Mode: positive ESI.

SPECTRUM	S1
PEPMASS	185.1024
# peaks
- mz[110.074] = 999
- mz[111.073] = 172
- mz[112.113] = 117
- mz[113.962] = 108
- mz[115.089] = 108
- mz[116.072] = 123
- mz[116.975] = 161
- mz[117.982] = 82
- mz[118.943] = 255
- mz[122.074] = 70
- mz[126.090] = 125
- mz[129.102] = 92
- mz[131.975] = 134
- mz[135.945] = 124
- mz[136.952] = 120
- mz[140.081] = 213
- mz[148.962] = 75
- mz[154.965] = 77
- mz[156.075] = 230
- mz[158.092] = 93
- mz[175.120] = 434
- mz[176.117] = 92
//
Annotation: Mass differences fit CH3NO to 140.081. By mass alone: 158.092 C6H12N3O2+. Formula: undetermined. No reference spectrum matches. It comes off at 49 s.

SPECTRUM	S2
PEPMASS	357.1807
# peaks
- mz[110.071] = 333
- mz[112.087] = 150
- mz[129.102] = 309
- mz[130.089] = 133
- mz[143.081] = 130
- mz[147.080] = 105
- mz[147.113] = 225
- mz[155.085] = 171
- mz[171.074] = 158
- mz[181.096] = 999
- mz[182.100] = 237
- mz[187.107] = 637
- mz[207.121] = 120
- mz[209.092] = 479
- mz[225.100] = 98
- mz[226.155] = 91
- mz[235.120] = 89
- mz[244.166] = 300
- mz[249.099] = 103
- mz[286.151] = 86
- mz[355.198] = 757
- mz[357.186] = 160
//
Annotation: By mass alone: 155.085 C12H11+, 147.113 C6H15N2O2+, 112.087 C5H10N3+. Formula: undetermined. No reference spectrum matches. It comes off at 95 s.

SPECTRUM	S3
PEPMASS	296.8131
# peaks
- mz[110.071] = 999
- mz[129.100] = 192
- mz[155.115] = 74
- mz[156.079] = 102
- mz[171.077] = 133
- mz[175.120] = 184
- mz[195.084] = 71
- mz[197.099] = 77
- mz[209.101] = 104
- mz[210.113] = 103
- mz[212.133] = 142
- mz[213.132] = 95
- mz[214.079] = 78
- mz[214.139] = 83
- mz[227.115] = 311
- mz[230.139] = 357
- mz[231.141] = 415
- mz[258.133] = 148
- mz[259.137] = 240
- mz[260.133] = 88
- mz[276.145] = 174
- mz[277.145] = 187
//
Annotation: Formula: undetermined. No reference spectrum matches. It comes off at 103 s.

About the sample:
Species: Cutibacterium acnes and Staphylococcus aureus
Instrument: maXis
This injection: method: C18 reversed phase, maXis Q-TOF, ESI positive; strain: KPA171202 and JE2; treatment: coculture; setting: anaerobic; material: culture XAD16 extract; medium: BHI with XAD16; extract: methanol-water (4:1)
Study: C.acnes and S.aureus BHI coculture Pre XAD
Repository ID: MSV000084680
